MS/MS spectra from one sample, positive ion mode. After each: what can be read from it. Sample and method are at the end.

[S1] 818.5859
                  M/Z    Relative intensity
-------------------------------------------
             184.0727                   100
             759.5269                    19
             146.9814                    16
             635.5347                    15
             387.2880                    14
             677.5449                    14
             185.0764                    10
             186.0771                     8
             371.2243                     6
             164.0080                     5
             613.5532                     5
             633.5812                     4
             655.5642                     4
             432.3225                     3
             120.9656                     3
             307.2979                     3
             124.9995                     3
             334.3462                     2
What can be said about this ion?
A weak lead: PC 36:2;O2, C44H84NO10P, [M+H]+. The call may need more than this one scan. tR 3608 s.
Annotated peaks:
- 184.0727 C5H15NO4P+
- 387.2880 C25H39O3+
- 613.5532 C41H73O3+
- 633.5812 C41H77O4+ (loss of C3H8NO6P)
- 635.5347 C36H76O6P+ (loss of C8H9NO4)
- 677.5449 C38H78O7P+ (loss of C6H7NO3)

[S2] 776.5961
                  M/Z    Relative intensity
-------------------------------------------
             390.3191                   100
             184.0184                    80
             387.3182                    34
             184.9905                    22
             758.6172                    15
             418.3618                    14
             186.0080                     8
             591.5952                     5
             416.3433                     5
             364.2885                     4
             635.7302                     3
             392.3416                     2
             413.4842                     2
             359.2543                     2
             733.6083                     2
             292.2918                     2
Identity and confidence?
Best ion formula, uncertain: C46H82NO8+. This scan alone may not settle the call. Some main peaks are unassigned, so the spectrum may be mixed. tR 3420 s.

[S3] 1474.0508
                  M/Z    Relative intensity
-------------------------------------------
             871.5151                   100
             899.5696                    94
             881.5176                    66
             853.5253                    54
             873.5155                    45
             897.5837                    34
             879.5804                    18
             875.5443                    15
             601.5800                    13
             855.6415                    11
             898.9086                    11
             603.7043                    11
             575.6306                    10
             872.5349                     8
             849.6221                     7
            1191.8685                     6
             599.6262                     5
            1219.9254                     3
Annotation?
Best ion formula, uncertain: C81H152NO17P2+. The selected precursor is its M+1 isotope peak. tR 4024 s.

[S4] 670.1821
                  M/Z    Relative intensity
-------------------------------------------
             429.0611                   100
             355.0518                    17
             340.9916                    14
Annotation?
Reads as siloxane background ion. This scan alone may not settle the call. tR 3628 s.

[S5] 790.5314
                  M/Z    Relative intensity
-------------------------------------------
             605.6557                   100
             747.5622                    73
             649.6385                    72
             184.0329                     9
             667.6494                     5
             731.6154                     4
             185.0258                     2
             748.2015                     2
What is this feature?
Best ion formula, uncertain: C45H77NO8P+. This scan alone may not settle the call. Some main peaks are unassigned, so the spectrum may be mixed. tR 3422 s.

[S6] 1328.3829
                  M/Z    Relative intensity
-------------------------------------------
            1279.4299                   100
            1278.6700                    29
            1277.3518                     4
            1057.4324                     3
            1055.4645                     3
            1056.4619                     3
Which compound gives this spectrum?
Best ion formula, uncertain: C88H179N2O4+. Another ion of the same compound would help confirm this. Some main peaks are unassigned, so the spectrum may be mixed. tR 4084 s.

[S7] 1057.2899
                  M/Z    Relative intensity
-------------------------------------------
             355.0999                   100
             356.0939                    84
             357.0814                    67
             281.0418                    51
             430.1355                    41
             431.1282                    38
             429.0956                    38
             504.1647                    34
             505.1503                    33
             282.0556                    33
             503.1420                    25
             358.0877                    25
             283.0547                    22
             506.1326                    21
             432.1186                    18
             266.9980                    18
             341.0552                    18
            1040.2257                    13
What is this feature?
Reads as siloxane background ion. This scan alone may not settle the call. tR 4093 s.

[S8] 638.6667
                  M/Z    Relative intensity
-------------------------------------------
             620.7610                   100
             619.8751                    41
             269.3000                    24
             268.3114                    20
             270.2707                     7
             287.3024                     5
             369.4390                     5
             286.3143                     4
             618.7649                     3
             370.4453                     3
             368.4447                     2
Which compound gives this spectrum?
Best ion formula, uncertain: C42H86NO2+. The selected precursor is its M+2 isotope peak. tR 4029 s.

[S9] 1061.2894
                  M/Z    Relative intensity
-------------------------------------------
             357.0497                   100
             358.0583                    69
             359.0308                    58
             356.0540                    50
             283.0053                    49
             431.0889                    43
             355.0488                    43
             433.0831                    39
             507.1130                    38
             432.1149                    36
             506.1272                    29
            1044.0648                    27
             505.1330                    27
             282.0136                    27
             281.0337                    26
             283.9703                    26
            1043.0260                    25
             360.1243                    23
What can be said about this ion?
Reads as siloxane background ion. This scan alone may not settle the call. tR 4105 s.

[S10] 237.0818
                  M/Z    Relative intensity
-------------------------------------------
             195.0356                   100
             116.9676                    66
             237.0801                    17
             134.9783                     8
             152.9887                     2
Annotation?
Likely calcium adduct ion: CaC8H21O3S+. tR 2595 s.

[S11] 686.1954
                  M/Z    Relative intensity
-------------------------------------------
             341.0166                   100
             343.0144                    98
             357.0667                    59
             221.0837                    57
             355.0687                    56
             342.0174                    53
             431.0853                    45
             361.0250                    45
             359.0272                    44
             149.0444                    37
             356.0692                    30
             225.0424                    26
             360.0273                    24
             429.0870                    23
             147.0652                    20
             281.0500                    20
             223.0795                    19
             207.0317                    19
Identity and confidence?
Unknown. tR 3742 s.

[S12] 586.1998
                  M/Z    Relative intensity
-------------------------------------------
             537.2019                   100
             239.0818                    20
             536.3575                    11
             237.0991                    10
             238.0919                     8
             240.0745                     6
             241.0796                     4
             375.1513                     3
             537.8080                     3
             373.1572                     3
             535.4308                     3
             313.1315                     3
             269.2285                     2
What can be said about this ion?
Tentative formulas, best first: C30H37NO7PS+ 0.08. tR 2866 s.

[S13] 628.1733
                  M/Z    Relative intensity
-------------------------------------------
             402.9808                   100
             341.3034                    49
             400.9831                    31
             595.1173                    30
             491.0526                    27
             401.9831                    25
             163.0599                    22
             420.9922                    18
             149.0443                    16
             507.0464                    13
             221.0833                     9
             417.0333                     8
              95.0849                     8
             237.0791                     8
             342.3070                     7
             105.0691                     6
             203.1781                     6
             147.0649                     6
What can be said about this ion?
Small ions: 105.0691 C8H9+, 95.0849 C7H11+. tR 3221 s.

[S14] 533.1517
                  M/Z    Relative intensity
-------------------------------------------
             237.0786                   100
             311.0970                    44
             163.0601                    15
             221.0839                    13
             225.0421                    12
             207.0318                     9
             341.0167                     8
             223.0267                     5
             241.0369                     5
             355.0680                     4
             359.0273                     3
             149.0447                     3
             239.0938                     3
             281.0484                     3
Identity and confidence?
Tentative formulas, best first: C20H29N4O11S+ 0.24. tR 2870 s.

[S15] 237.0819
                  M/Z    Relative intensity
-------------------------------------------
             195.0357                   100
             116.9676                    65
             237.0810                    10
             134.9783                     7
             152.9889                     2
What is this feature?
Likely calcium adduct ion: CaC8H21O3S+. tR 2534 s.

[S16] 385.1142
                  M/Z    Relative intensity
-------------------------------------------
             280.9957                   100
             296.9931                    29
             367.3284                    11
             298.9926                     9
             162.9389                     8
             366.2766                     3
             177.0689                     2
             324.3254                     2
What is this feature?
Reads as siloxane background ion. This scan alone may not settle the call. tR 2927 s.

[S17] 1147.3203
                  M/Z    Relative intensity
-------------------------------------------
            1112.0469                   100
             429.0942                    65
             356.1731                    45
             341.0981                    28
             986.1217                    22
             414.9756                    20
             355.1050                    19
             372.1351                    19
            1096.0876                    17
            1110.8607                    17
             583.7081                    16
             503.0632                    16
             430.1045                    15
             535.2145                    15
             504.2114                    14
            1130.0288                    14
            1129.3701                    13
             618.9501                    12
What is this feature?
Best ion formula, uncertain: C54H60NaO26+. tR 3618 s.

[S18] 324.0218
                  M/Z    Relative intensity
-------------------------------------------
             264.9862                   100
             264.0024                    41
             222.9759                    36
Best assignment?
Neutral losses: C2H4O2 to 264.0024. Tentative formulas, best first: C11H12NNaO7P+ 0.17; C6H16NO10P2+ 0.10. tR 4560 s.

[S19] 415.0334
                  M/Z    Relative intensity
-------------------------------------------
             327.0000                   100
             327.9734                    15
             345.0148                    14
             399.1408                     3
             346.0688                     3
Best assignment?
Reads as inorganic or metal-containing ion. This scan alone may not settle the call. tR 3531 s.

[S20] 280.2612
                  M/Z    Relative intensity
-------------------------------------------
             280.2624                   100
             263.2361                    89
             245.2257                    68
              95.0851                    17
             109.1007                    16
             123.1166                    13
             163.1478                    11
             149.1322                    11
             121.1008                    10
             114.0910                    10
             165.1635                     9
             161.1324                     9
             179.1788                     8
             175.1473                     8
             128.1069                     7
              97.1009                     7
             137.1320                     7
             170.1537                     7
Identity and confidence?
C18H34NO+; most likely C18H33NO as [M+H]+. No structure assigned. Likely class: Fatty Acyls. tR 5205 s.
Annotated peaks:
- 95.0851 C7H11+ (loss of C11H23NO)
- 97.1009 C7H13+ (loss of C11H21NO)
- 109.1007 C8H13+ (loss of C10H21NO)
- 114.0910 C6H12NO+ (loss of C12H22)
- 121.1008 C9H13+ (loss of C9H21NO)
- 123.1166 C9H15+ (loss of C9H19NO)
- 128.1069 C7H14NO+ (loss of C11H20)
- 137.1320 C10H17+ (loss of C8H17NO)
- 149.1322 C11H17+ (loss of C7H17NO)
- 163.1478 C12H19+ (loss of C6H15NO)
- 165.1635 C12H21+ (loss of C6H13NO)
- 170.1537 C10H20NO+ (loss of C8H14)
- 179.1788 C13H23+ (loss of C5H11NO)
- 245.2257 C18H29+ (loss of H2O + NH3)
- 263.2361 C18H31O+ (loss of NH3)
- 280.2624 precursor

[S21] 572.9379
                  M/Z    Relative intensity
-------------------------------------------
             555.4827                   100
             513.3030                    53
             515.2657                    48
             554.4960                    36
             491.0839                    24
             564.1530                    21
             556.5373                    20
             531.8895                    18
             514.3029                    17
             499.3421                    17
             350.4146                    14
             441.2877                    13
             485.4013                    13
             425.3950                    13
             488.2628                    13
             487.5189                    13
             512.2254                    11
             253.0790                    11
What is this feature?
Reads as inorganic or metal-containing ion. This scan alone may not settle the call. tR 4807 s.

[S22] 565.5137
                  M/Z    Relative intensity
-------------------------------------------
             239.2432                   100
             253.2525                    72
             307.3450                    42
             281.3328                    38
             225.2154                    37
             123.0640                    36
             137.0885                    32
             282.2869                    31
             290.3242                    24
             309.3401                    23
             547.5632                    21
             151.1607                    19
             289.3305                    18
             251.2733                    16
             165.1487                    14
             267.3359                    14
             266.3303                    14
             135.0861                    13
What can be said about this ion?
The ion is C36H69O4+. This scan alone may not settle the call. tR 4303 s.

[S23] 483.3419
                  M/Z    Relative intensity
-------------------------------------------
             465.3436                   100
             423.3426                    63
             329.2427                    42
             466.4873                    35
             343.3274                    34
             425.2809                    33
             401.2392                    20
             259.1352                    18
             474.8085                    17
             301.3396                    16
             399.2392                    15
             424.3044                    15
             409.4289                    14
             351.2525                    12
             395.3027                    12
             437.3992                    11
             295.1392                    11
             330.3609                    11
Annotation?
Best ion formula, uncertain: C29H48NaO4+. Another ion of the same compound would help confirm this. tR 5403 s.

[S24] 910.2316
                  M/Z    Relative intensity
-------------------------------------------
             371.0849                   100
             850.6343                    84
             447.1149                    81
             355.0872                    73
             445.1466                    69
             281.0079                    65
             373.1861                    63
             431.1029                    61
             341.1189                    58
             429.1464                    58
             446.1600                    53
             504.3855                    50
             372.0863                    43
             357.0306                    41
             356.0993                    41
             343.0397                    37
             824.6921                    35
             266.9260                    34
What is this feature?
Reads as siloxane background ion. This scan alone may not settle the call. tR 3607 s.

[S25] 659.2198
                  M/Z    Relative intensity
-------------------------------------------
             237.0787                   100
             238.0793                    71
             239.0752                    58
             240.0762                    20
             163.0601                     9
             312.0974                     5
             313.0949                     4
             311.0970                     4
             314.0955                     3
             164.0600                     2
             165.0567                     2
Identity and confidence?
Tentative formulas, best first: C23H39N4O18+ 0.13. tR 3197 s.

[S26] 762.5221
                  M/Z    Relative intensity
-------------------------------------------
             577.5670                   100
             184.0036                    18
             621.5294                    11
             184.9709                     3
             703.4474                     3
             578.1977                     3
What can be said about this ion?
C40H77NO10P+; most likely C40H76NO10P as [M+H]+. No structure assigned. Likely class: Glycerophospholipids. This scan alone may not settle the call. tR 3095 s.

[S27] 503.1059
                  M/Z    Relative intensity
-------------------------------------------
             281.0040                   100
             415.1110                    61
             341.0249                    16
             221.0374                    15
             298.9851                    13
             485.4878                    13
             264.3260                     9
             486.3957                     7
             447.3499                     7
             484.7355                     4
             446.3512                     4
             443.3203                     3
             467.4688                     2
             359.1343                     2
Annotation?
Reads as siloxane background ion. This scan alone may not settle the call. tR 2466 s.

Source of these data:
Organism or sample type: Homo sapiens
Mass spectrometer: LTQ Orbitrap Velos
Time: 3 hours
Material: Calu-3 2B4 cells
Method: lipidomics, positive mode
Treatment: MERS-CoV delta16 mutant infection
Data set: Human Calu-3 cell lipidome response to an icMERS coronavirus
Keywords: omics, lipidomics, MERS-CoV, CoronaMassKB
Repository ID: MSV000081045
